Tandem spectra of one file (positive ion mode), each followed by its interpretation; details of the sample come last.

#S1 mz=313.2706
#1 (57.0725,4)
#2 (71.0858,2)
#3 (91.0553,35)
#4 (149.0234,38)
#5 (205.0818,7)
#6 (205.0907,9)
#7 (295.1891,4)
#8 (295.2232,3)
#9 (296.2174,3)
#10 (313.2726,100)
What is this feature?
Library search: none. Formula: undetermined. By mass alone: 91.0553 C7H7+, 71.0858 C5H11+. Possible markers: 91.0553 (benzyl or tropylium). RT = 2.8 min

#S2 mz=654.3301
#1 (393.0871,4)
#2 (525.1806,13) = C25H35O8P2+
#3 (581.2429,46) = C29H43O8P2+ (C4H11N lost)
#4 (637.3046,100) = C33H51O8P2+ (NH3 lost)
#5 (654.3312,14) = C33H54NO8P2+ (precursor)
Annotation?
Best ion formula, uncertain: C33H54NO8P2+. Confidence 0.51. RT = 2.8 min.
Ranked candidates for C33H50O8P2 [M+NH4]+: CC(C)(C)c1ccc(OP2(=O)OCC3(CO2)COP(=O)(Oc2ccc(C(C)(C)C)cc2C(C)(C)C)OC3)c(C(C)(C)C)c1: 38%; other: 62%

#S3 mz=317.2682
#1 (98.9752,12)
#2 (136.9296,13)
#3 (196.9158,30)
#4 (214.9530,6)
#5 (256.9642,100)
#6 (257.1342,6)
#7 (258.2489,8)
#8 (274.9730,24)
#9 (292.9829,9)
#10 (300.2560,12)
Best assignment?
Best ion formula, uncertain: C18H37O4+. Some main peaks are unassigned, so the spectrum may be mixed. RT = 2.9 min

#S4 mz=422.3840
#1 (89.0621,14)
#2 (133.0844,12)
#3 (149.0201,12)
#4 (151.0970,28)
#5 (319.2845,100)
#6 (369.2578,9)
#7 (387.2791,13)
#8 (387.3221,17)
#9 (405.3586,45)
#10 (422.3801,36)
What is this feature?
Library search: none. Formula: undetermined. Precursor loses NH3 to 405.3586. RT = 2.9 min

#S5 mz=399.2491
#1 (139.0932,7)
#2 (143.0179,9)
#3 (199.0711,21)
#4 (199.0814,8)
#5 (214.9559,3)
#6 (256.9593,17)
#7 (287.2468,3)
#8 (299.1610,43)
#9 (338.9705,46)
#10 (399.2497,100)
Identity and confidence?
Best ion formula, uncertain: C18H40O7P+. RT = 2.9 min

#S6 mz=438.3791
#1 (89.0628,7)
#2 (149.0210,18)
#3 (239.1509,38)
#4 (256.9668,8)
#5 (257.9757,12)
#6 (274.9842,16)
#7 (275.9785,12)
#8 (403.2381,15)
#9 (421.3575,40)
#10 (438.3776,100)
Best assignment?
Composition C23H52NO6+; not identified further. This scan alone may not settle the call. RT = 2.9 min

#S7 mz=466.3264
#1 (223.0641,3)
#2 (294.3174,41) = C20H40N+
#3 (312.3261,19) = C20H42NO+
#4 (392.2935,8) = C20H43NO4P+ (C3H6O2 lost)
#5 (403.3577,8)
#6 (405.8866,3)
#7 (423.2812,4)
#8 (431.3479,11)
#9 (448.3224,11)
#10 (466.3275,100) = C23H49NO6P+ (precursor)
Identity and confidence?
Likely the lipid LPE O-18:1 (C23H48NO6P, [M+H]+). Confidence 0.87. RT = 2.9 min

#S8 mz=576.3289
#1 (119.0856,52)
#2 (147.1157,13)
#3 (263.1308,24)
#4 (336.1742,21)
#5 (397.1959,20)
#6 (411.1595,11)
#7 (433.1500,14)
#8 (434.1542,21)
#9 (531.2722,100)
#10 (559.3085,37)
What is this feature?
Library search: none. Formula: undetermined. Precursor loses C2H7N to 531.2722. By mass alone: 119.0856 C9H11+. RT = 3.0 min

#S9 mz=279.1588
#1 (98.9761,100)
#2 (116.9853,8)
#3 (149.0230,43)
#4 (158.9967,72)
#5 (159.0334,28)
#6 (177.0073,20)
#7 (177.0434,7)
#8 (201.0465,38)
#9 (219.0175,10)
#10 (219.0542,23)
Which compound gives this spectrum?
Reads as calcium adduct ion (CaC10H27N2O4+). Confidence 0.73. RT = 3.0 min

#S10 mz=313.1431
#1 (65.0409,7)
#2 (91.0550,88) = C7H7+
#3 (121.0288,5) = C7H5O2+
#4 (149.0228,100) = C8H5O3+
#5 (169.1153,4)
#6 (205.0863,20) = C12H13O3+
#7 (252.9754,4)
#8 (313.1447,30) = C19H21O4+ (precursor)
Identity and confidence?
[M+H]+ of C19H20O4; probably Benzyl butyl phthalate, CCCCOC(=O)c1ccccc1C(=O)OCc1ccccc1 or a near isomer. Confidence 0.81. RT = 3.0 min.
Ranked candidates for C19H20O4 [M+H]+: Benzyl butyl phthalate, CCCCOC(=O)c1ccccc1C(=O)OCc1ccccc1: 45%; other: 55%

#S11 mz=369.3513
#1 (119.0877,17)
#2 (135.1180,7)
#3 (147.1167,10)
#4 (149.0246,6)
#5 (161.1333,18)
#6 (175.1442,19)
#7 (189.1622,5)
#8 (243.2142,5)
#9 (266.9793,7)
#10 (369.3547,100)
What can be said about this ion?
Best ion formula, uncertain: C27H45+. RT = 3.0 min

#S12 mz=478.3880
#1 (88.1133,100) = C5H14N+
#2 (102.1318,6)
#3 (165.0908,6) = C10H13O2+
#4 (341.0444,8)
#5 (371.1047,18)
#6 (374.1424,8)
#7 (401.2364,7)
#8 (460.3769,16) = C29H50NO3+ (H2O lost)
#9 (461.2737,7)
#10 (478.3879,64) = C29H52NO4+ (precursor)
Annotation?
Best ion formula, uncertain: C29H52NO4+. Class: Steroids and steroid derivatives. Confidence 0.77. RT = 3.0 min

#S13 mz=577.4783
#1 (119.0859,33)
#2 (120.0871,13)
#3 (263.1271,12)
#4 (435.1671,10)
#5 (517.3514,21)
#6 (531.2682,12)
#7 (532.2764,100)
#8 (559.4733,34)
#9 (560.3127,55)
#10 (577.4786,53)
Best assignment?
Best ion formula, uncertain: C36H65O5+. This scan alone may not settle the call. RT = 3.0 min

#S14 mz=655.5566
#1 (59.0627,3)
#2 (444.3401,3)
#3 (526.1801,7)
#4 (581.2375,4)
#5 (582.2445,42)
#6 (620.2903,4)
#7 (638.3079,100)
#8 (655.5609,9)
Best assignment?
Best ion formula, uncertain: C38H75N2O6+. This ion alone may not settle the call. Some main peaks are unassigned, so the spectrum may be mixed. RT = 3.0 min

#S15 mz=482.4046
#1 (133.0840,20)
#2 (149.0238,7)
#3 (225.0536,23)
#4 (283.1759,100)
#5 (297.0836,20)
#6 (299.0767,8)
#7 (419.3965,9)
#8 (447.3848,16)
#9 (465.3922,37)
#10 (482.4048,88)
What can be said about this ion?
Composition C25H56NO7+; not identified further. This scan alone may not settle the call. RT = 3.0 min

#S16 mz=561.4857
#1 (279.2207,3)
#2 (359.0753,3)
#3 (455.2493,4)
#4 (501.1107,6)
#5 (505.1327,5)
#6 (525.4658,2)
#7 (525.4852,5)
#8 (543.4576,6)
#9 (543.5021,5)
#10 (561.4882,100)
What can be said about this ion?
Best ion formula, uncertain: C36H65O4+. This scan alone may not settle the call. RT = 3.0 min

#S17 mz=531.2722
#1 (119.0853,61) = C9H11+
#2 (133.0647,9) = C9H9O+
#3 (235.1477,4) = C18H19+
#4 (243.1026,3) = C15H15O3+
#5 (263.1265,12) = C15H19O4+
#6 (307.1139,5)
#7 (397.2028,12) = C24H29O5+
#8 (411.1807,7) = C24H27O6+
#9 (529.5996,2)
#10 (531.2731,100) = C33H39O6+ (precursor)
What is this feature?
Best ion formula, uncertain: C33H39O6+. This ion alone may not settle the call. Confidence 0.74. RT = 3.1 min

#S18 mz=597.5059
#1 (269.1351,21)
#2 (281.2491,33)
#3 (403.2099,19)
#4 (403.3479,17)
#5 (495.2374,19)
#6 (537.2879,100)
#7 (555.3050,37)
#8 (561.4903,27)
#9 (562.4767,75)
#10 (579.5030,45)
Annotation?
Best ion formula, uncertain: C36H69O6+. RT = 3.1 min

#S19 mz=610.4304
#1 (151.0755,47) = C9H11O2+
#2 (267.0009,8)
#3 (299.0691,5)
#4 (355.0534,4)
#5 (355.0704,19)
#6 (417.3699,90)
#7 (482.3755,13) = C32H50O3+•
#8 (557.3809,43) = C34H53O6+ (2 H2O + NH3 lost)
#9 (593.4096,17) = C34H57O8+ (NH3 lost)
#10 (610.4360,100) = C34H60NO8+ (precursor)
Which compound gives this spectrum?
Likely formula C34H56O8 ([M+NH4]+, ion C34H60NO8+). Confidence 0.97. RT = 3.1 min.
Ranked candidates for C34H56O8 [M+NH4]+: Cc1c(OC2OC(C(=O)O)C(O)C(O)C2O)cc2c(c1C)OC(C)(CCCC(C)CCCC(C)CCCC(C)C)CC2 (in silico): 19%; other: 81%

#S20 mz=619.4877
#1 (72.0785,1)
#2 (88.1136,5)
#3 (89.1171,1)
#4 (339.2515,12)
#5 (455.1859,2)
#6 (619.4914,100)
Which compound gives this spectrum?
Best ion formula, uncertain: C36H68NaO6+. This scan alone may not settle the call. Confidence 0.70. RT = 3.1 min

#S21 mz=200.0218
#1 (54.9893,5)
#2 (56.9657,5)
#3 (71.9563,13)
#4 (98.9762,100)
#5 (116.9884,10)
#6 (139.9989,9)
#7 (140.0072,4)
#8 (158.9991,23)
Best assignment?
Reads as calcium adduct ion (CaC6H10NO4+). Confidence 0.80. RT = 3.1 min

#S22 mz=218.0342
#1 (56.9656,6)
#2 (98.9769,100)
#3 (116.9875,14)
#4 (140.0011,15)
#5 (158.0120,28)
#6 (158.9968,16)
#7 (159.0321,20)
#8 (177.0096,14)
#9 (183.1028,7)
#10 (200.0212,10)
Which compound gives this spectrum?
Reads as calcium adduct ion (CaC6H12NO5+). Confidence 0.62. RT = 3.1 min

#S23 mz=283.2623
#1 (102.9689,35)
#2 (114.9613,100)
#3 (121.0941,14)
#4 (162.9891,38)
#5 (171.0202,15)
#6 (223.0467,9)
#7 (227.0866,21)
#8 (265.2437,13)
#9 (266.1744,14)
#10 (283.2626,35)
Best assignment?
Best ion formula, uncertain: C18H35O2+. May be an in-source fragment. Some main peaks are unassigned, so the spectrum may be mixed. RT = 3.1 min

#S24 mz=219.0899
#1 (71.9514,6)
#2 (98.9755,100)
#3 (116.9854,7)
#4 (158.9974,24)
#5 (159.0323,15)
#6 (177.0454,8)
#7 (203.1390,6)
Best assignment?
Likely metal adduct ion. Confidence 0.71. RT = 3.1 min

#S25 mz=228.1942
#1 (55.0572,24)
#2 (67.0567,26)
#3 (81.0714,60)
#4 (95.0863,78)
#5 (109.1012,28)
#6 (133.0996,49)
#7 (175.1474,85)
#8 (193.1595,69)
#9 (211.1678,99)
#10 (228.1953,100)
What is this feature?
Composition C13H26NO2+; not identified further. RT = 3.1 min

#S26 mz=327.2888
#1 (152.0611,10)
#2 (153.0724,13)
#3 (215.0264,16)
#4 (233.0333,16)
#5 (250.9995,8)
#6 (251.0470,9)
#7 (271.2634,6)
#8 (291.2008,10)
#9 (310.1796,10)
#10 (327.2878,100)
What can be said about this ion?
Best ion formula, uncertain: C20H39O3+. This scan alone may not settle the call. RT = 3.2 min

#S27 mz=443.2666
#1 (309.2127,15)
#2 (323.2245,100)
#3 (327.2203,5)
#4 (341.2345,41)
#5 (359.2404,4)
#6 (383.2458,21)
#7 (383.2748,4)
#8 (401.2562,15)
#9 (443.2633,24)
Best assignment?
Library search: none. Formula: undetermined. Precursor loses C2H2O to 401.2562, C2H4O2 to 383.2458. RT = 3.2 min

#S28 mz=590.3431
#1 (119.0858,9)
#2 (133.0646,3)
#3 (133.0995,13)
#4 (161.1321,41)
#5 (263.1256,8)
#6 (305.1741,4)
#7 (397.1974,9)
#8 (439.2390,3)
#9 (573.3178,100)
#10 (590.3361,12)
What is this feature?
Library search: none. Ranked ion formulas (unconfirmed): C34H49NNaO6+ (89% of fragment height). Precursor loses NH3 to 573.3178. By mass alone: 161.1321 C12H17+, 119.0858 C9H11+. RT = 3.2 min

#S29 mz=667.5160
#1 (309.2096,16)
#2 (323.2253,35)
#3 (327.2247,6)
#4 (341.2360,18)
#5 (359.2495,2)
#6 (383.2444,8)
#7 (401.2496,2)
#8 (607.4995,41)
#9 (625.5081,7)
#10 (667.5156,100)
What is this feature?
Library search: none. Ranked ion formulas (unconfirmed): C38H72N2O5P+ (93% of fragment height). Precursor loses C2H2O to 625.5081, C2H4O2 to 607.4995. RT = 3.2 min

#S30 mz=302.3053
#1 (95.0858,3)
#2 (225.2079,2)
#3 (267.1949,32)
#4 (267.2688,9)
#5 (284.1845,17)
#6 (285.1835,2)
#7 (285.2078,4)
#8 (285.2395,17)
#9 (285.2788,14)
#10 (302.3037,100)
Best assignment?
Best ion formula, uncertain: C18H40NO2+. RT = 3.2 min

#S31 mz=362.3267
#1 (57.0730,4)
#2 (71.0862,5) = C5H11+
#3 (95.0865,4) = C7H11+
#4 (253.2529,24) = C17H33O+
#5 (271.2632,6) = C17H35O2+ (C3H9NO2 lost)
#6 (327.2899,100) = C20H39O3+ (H2O + NH3 lost)
#7 (345.3002,52) = C20H41O4+ (NH3 lost)
#8 (362.3258,8) = C20H44NO4+ (precursor)
Identity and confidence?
Likely the lipid MG 17:0 (C20H40O4, [M+NH4]+). Confidence 0.83. RT = 3.2 min

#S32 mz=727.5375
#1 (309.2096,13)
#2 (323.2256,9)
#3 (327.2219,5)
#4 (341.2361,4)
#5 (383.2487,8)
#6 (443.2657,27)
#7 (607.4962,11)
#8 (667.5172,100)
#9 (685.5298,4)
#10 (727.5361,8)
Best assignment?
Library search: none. Ranked ion formulas (unconfirmed): C40H76N2O7P+ (97% of fragment height). Precursor loses C2H4O2 to 667.5172. RT = 3.2 min

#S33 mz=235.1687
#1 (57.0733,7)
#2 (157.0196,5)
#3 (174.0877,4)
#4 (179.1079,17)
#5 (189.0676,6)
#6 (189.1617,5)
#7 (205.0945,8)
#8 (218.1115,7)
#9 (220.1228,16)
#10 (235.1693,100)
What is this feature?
Tentatively 3,5-Ditert-butyl-4-hydroxybenzaldehyde, CC(C)(C)c1cc(C=O)cc(C(C)(C)C)c1O (C15H22O2, [M+H]+). RT = 3.2 min

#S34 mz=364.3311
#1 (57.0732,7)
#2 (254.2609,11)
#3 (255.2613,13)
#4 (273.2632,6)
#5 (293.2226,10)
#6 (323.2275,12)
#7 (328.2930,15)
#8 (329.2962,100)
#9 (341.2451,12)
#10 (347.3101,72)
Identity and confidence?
Best ion formula, uncertain: C22H42N3O+. This ion alone may not settle the call. Some main peaks are unassigned, so the spectrum may be mixed. RT = 3.2 min

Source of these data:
Organism: Homo sapiens
Material: plasma
Time: visit 4
Clinical group: metabolic syndrome
Title: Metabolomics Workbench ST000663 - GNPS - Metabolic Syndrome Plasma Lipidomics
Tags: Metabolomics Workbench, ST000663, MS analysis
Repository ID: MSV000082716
